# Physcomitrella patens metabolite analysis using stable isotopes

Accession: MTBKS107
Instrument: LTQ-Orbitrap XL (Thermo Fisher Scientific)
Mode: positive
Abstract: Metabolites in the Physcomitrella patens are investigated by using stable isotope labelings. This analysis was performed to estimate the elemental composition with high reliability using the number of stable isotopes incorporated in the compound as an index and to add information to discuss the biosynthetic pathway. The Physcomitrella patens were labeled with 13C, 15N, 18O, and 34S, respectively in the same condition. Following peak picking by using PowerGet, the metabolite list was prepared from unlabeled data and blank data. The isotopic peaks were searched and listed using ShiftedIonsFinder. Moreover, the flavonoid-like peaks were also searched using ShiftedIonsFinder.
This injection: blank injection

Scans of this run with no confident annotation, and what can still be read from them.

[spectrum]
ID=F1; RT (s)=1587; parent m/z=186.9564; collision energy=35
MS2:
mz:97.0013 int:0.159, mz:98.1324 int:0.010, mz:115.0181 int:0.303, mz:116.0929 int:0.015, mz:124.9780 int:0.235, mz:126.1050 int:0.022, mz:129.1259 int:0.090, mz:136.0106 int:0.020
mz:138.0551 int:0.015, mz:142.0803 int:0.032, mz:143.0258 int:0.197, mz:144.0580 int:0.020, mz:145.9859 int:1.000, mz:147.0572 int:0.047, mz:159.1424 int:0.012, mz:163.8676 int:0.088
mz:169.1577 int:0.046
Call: Likely inorganic or metal-containing ion. This scan alone may not settle the call.

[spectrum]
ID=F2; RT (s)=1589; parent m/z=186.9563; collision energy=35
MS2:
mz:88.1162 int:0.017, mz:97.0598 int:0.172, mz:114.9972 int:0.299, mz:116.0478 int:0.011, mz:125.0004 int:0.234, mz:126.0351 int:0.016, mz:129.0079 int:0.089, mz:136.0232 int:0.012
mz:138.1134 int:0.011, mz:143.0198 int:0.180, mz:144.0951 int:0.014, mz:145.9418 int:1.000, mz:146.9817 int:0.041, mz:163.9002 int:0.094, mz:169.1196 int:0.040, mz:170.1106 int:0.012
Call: Likely inorganic or metal-containing ion. This scan alone may not settle the call.

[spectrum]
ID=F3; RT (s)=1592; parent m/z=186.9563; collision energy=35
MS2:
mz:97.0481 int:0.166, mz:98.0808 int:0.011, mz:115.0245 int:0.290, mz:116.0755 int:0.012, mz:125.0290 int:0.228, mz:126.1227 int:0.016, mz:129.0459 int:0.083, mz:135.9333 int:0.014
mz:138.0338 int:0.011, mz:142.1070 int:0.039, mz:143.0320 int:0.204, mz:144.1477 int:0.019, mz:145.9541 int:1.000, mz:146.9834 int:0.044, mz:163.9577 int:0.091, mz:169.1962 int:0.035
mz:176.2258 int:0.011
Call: Likely inorganic or metal-containing ion. This scan alone may not settle the call.

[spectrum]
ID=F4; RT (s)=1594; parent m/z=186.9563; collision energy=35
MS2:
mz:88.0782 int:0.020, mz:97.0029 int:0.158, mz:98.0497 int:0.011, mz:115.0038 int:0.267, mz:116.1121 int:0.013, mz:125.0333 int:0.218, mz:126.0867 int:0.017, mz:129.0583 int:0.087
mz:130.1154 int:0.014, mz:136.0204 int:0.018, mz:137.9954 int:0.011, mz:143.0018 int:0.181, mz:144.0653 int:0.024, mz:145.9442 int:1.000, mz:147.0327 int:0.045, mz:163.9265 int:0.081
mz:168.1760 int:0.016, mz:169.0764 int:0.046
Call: Likely inorganic or metal-containing ion. This scan alone may not settle the call.

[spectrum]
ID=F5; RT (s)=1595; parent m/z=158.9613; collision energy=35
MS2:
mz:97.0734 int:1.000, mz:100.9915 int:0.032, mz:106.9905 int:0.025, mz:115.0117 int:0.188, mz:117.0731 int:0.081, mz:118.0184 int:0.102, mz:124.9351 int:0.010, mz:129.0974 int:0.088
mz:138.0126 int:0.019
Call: Likely inorganic or metal-containing ion. This scan alone may not settle the call.

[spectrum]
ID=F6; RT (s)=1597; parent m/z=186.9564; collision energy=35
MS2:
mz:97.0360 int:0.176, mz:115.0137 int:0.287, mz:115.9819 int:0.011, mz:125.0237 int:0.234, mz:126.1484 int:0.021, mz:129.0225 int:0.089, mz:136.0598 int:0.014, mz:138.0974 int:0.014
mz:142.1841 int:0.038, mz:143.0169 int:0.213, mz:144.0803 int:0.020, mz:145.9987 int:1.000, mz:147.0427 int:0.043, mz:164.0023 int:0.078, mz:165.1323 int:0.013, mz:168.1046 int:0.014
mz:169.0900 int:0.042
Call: Likely inorganic or metal-containing ion. This scan alone may not settle the call.

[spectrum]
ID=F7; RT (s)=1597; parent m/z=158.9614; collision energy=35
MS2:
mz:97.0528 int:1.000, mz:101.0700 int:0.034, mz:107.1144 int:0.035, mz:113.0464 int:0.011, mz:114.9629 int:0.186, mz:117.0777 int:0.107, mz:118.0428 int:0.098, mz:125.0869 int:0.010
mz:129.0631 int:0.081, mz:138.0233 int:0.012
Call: Likely inorganic or metal-containing ion. This scan alone may not settle the call.

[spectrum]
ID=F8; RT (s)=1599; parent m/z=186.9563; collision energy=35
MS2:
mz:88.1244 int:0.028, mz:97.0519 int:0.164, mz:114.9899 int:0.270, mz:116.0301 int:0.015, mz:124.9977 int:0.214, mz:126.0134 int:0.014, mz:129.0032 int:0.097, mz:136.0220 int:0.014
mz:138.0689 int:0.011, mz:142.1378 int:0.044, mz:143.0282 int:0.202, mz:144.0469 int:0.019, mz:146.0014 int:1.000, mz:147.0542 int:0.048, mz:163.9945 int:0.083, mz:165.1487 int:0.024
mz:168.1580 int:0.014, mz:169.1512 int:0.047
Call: Likely inorganic or metal-containing ion. This scan alone may not settle the call.

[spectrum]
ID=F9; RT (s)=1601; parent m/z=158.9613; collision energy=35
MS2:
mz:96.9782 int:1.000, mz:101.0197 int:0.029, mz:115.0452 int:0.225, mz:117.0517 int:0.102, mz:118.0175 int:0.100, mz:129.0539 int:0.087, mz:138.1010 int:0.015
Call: Likely inorganic or metal-containing ion. This scan alone may not settle the call.

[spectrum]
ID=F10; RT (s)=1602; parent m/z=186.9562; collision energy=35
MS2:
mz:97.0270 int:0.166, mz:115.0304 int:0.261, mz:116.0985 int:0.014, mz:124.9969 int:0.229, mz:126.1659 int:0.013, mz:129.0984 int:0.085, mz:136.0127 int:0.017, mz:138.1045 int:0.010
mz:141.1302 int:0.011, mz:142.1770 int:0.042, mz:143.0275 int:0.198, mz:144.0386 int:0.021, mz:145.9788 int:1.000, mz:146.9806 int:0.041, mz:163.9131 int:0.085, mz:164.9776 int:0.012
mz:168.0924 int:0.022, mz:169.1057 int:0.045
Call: Likely inorganic or metal-containing ion. This scan alone may not settle the call.

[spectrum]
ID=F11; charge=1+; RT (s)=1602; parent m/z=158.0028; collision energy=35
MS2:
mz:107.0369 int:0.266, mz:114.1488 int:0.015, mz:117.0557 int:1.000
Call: Likely inorganic or metal-containing ion. This scan alone may not settle the call.

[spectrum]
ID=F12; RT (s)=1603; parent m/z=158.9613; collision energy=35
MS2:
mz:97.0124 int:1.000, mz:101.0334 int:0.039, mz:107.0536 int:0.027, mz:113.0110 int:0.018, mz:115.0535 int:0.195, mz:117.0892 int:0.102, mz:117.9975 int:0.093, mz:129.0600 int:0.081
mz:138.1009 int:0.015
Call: Likely inorganic or metal-containing ion. This scan alone may not settle the call.

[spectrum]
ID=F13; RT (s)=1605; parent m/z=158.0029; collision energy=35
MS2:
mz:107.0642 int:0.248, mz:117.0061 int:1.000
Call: Likely inorganic or metal-containing ion. This scan alone may not settle the call.

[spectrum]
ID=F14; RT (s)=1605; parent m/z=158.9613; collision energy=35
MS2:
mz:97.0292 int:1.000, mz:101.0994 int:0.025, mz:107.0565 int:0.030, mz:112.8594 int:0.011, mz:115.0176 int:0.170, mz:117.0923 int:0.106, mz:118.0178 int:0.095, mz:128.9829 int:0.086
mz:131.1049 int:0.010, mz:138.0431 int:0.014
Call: Likely inorganic or metal-containing ion. This scan alone may not settle the call.

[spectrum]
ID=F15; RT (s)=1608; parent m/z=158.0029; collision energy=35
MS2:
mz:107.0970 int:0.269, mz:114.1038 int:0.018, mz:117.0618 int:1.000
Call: Likely inorganic or metal-containing ion. This scan alone may not settle the call.

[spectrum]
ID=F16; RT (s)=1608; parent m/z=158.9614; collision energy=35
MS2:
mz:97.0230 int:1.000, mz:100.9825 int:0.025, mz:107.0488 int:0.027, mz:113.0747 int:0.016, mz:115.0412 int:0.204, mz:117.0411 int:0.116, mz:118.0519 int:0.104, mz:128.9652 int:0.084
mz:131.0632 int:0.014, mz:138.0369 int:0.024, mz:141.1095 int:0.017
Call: Likely inorganic or metal-containing ion. This scan alone may not settle the call.

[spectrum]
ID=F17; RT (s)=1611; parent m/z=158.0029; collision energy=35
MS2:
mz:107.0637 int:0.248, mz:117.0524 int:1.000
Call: Likely inorganic or metal-containing ion. This scan alone may not settle the call.

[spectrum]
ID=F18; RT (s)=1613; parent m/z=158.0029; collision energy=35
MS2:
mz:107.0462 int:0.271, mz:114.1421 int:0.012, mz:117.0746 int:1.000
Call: Likely inorganic or metal-containing ion. This scan alone may not settle the call.

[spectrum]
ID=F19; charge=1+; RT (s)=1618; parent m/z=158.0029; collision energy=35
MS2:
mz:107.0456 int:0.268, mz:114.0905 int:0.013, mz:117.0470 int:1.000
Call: Likely inorganic or metal-containing ion. This scan alone may not settle the call.

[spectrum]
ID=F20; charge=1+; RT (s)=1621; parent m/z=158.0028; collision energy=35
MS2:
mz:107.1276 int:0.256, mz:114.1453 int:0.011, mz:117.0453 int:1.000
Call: Likely inorganic or metal-containing ion. This scan alone may not settle the call.

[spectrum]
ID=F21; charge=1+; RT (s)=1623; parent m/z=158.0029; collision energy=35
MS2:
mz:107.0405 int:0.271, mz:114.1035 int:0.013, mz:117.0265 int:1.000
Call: Likely inorganic or metal-containing ion. This scan alone may not settle the call.

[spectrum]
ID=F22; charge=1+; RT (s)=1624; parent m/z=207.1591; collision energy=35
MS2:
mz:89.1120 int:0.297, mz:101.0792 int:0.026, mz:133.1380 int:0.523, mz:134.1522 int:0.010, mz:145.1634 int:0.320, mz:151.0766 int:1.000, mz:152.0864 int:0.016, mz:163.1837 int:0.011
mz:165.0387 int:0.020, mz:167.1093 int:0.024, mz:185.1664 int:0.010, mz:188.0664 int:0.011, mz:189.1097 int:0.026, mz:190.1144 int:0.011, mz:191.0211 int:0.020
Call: Best ion formula, uncertain: C10H23O4+. This scan alone may not settle the call. Some main peaks are unassigned, so the spectrum may be mixed.
